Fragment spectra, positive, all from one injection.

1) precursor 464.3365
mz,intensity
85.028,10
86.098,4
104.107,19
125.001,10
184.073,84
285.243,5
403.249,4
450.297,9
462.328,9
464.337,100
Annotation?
Fragments with one fitting formula: 104.107 C5H14NO+, 85.028 C4H5O2+. Often a marker: 104.107 (choline); isomers are possible. No confident formula. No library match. Eluted at 7.7 min.

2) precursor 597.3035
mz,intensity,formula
155.011,10,C3H8O5P+
173.022,5,
263.238,7,C18H31O+
335.074,6,C9H20O11P+
337.274,100,C21H37O3+
338.276,21,
561.284,6,C27H46O10P+ (loss of 2 H2O)
579.289,20,
580.300,5,
Identity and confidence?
Tentatively the lipid LPI 18:2 (C27H49O12P, [M+H]+). (p = 0.65). Eluted at 8.1 min.

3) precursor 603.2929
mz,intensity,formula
105.069,16,C8H9+
155.011,100,C3H8O5P+
171.116,24,
175.148,15,C13H19+
185.130,16,
189.163,15,
203.178,14,
269.227,41,C20H29+
287.237,88,C20H31O+
317.066,35,C16H13O7+
361.276,62,
362.276,14,
441.239,20,C23H38O6P+
603.291,32,precursor
Identity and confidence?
Ion formula probably C29H48O11P+. (p = 0.73). Eluted at 8.1 min.

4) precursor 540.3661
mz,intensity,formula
104.107,24,C5H14NO+
125.001,8,
155.011,3,C3H8O5P+
166.063,4,C5H13NO3P+
184.073,46,C5H15NO4P+
185.076,3,
339.290,6,C21H39O3+
475.212,8,
480.307,6,C23H47NO7P+ (loss of C3H8O)
485.263,5,
522.353,6,
523.214,3,
538.352,4,
540.366,100,precursor
Which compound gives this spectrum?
Ion formula probably C26H55NO8P+. Likely class: Glycerophospholipids. (p = 0.80). Eluted at 8.6 min.

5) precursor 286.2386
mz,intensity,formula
76.040,100,C2H6NO2+
81.070,26,C6H9+
85.102,11,C6H13+
95.079,6,
109.102,8,C8H13+
121.105,8,
123.118,9,
169.107,7,
211.205,28,C14H27O+ (loss of C2H5NO2)
212.206,8,
246.900,6,
280.901,7,
284.297,35,
286.236,38,precursor
Identity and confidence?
Tentatively Gly-C14:0, CCCCCCCCCCCCCC(=O)NCC(=O)O or a related isomer (C16H31NO3, [M+H]+). Likely class: Carboxylic acids and derivatives. (p = 0.56). Eluted at 8.8 min.
Candidates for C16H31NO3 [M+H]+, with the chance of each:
- Gly-C14:0, CCCCCCCCCCCCCC(=O)NCC(=O)O 56%
- none of these 44%

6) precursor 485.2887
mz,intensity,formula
155.012,5,
173.021,5,C3H10O6P+
184.072,11,C9H12O4+•
313.274,100,C19H37O3+
314.276,18,
315.279,5,
387.292,5,
419.178,4,
449.268,12,C22H42O7P+ (loss of 2 H2O)
450.263,4,
466.306,5,
467.275,8,
482.350,5,
483.374,5,
Which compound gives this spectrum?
Tentatively the lipid LPG 16:0 (C22H45O9P, [M+H]+). This scan alone may not settle the call. (p = 0.69). Eluted at 9.0 min.

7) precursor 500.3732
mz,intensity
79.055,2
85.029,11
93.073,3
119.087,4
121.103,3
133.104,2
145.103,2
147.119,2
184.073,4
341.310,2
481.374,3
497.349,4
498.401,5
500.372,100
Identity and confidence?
Fragments with one fitting formula: 85.029 C4H5O2+, 79.055 C6H7+. No confident formula. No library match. Eluted at 9.0 min.

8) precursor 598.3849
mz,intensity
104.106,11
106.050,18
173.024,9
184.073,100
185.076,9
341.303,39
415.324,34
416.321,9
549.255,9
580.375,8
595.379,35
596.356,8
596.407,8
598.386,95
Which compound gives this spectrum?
Ion formula probably C30H58NNaO7P+. Eluted at 9.1 min.

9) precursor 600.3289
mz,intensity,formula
88.041,16,
104.107,18,C5H14NO+
106.050,34,C3H8NO3+
173.023,25,
184.073,65,C5H15NO4P+
341.304,84,
342.309,25,
415.320,72,C27H43O3+
416.330,17,C23H47NO3P+
517.373,23,
582.318,39,C30H49NO8P+ (loss of H2O)
597.390,22,
598.387,49,
600.331,100,precursor
Identity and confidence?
Ion formula probably C30H51NO9P+. Likely class: Glycerophospholipids. (p = 0.55). Eluted at 9.2 min.

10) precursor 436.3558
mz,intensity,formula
85.028,3,
86.096,6,C5H12N+
125.000,16,C2H6O4P+
126.020,1,
145.004,1,
166.063,1,C5H13NO3P+
184.073,18,C5H15NO4P+
210.965,1,
256.115,1,
353.154,1,
353.330,1,
399.333,2,
434.776,1,
436.355,100,precursor
What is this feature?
Ion formula probably C23H51NO4P+. Likely class: Organonitrogen compounds. (p = 0.83). Eluted at 9.2 min.
Candidates, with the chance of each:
- 2-[hydroxy(octadecoxy)phosphoryl]oxyethyl-trimethylazanium, CCCCCCCCCCCCCCCCCCOP(=O)([O-])OCC[N+](C)(C)C as [M+H]+ 20%
- CCCCCCCCCCCCCCCCC(C)OP(=O)(O)OCC[N+](C)(C)C as [M]+ 6%
- CCCCCCCCCCCCCCC(CCC)OP(=O)(O)OCC[N+](C)(C)C as [M]+ 5%
- none of these 69%

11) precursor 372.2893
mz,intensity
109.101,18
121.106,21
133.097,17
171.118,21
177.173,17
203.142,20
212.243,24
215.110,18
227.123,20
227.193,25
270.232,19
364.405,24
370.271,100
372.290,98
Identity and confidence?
Fragments with one fitting formula: 133.097 C5H13N2O2+, 109.101 C8H13+. No confident formula. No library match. Eluted at 9.4 min.

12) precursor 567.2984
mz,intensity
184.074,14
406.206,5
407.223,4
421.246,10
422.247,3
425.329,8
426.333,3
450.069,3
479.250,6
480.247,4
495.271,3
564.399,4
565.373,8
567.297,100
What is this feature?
No confident formula. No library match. Eluted at 9.6 min.

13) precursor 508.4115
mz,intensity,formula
104.107,4,C5H14NO+
125.000,7,C2H6O4P+
127.022,2,
166.064,3,
184.073,40,C5H15NO4P+
185.078,5,
240.095,4,
293.173,2,
339.290,2,
490.404,5,C27H57NO4P+ (loss of H2O)
491.412,2,
506.368,2,
506.517,2,
508.412,100,precursor
What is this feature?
Ion formula probably C27H59NO5P+. (p = 0.86). Eluted at 9.6 min.

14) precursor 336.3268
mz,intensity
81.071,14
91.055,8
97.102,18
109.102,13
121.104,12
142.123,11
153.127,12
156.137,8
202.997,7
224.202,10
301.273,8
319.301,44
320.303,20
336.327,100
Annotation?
Tentatively the lipid FA 22:2 amide (C22H41NO, [M+H]+). Eluted at 9.7 min.

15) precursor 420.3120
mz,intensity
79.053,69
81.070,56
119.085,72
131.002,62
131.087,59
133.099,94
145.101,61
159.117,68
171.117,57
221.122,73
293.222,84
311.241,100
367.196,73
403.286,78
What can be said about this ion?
The ion is C25H42NO4+. Eluted at 9.8 min.

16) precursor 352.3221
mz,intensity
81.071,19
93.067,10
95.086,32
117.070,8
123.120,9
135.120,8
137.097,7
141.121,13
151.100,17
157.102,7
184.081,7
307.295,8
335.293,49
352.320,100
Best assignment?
Ion formula probably C22H42NO2+. Eluted at 10.0 min.

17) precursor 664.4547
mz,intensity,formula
135.115,6,
184.074,100,C5H15NO4P+
186.084,4,
241.178,4,
266.253,5,
337.265,5,
339.290,12,C21H39O3+
483.394,5,
523.432,62,
524.438,14,
631.948,5,
662.442,7,
664.452,59,precursor
Identity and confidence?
Ion formula probably C34H67NO9P+. Likely class: Glycerophospholipids. (p = 0.65). Eluted at 10.0 min.

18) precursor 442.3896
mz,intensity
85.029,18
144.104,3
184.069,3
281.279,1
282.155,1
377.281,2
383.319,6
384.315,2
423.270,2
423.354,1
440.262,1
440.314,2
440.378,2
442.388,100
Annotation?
Ion formula probably C26H52NO4+. Eluted at 10.0 min.

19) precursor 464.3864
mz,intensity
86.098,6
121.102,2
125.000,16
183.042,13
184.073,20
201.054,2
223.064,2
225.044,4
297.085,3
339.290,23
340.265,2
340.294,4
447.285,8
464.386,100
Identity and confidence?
Likely formula C25H54NO4P ([M+H]+, ion C25H55NO4P+). Eluted at 10.1 min.

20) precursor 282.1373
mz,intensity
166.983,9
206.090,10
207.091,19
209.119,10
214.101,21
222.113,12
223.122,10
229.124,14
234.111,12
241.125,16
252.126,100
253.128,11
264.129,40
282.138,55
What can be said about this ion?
Precursor loses CH2O to 252.126. No confident formula. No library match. Eluted at 10.2 min.

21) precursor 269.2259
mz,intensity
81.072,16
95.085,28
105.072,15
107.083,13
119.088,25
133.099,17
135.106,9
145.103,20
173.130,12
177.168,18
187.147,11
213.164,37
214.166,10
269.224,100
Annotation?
Precursor loses C4H8 to 213.164. Fragments with one fitting formula: 95.085 C7H11+. No confident formula. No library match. Eluted at 10.3 min.

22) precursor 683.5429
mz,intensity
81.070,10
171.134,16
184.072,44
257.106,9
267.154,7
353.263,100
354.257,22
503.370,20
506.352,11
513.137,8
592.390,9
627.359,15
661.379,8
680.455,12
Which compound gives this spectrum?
Fragments with one fitting formula: 81.070 C6H9+. No confident formula. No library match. Eluted at 10.3 min.

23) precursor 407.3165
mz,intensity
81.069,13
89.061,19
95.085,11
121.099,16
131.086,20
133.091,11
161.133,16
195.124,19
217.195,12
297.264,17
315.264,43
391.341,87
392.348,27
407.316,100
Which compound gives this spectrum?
Ion formula probably C25H43O4+. Much of the strong signal is not assigned to this ion. Eluted at 10.5 min.

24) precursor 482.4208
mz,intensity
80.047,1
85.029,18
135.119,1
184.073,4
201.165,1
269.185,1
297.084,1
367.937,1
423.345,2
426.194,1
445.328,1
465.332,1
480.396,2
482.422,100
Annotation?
Fragments with one fitting formula: 85.029 C4H5O2+. Formula candidates: C29H56NO4+ 0.17. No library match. Eluted at 10.5 min.

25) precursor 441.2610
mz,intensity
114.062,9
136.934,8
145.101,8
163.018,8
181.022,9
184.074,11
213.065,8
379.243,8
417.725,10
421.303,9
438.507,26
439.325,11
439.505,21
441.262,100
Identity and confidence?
Fragments with one fitting formula: 145.101 C11H13+. No confident formula. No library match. Eluted at 10.6 min.

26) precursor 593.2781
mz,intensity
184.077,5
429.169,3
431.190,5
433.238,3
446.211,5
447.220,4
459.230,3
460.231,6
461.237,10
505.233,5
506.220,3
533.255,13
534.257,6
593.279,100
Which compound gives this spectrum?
Precursor loses C2H4O2 to 533.255, C5H8O4 to 461.237, C6H10O4 to 447.220. No confident formula. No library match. Eluted at 10.7 min.

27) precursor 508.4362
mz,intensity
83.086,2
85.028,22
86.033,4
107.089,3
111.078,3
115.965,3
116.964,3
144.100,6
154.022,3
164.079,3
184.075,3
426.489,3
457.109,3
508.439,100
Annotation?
Ion formula probably C31H58NO4+. Eluted at 10.8 min.

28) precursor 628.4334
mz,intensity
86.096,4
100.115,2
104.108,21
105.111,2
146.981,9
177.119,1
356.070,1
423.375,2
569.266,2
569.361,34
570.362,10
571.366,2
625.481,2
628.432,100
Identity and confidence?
Precursor loses C3H9N to 569.361. Fragments with one fitting formula: 104.108 C5H14NO+. Often a marker: 104.108 (choline); isomers are possible. Formula candidates: C32H64NNaO7P+ 0.13. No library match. Eluted at 11.0 min.

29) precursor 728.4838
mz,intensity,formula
86.097,7,C5H12N+
124.999,8,
184.073,100,
185.076,4,
545.414,21,C34H58O3P+
668.504,6,
669.411,10,C34H63NaO9P+ (loss of C3H9N)
670.414,5,
725.506,5,
726.544,6,
728.490,24,precursor
Best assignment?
Ion formula probably C37H72NNaO9P+. Likely class: Glycerophospholipids. This scan alone may not settle the call. (p = 0.82). Eluted at 11.1 min.

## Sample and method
Mass spectrometer: maXis
Run type: pooled QC
Project: CalTech murine model autism study
Repository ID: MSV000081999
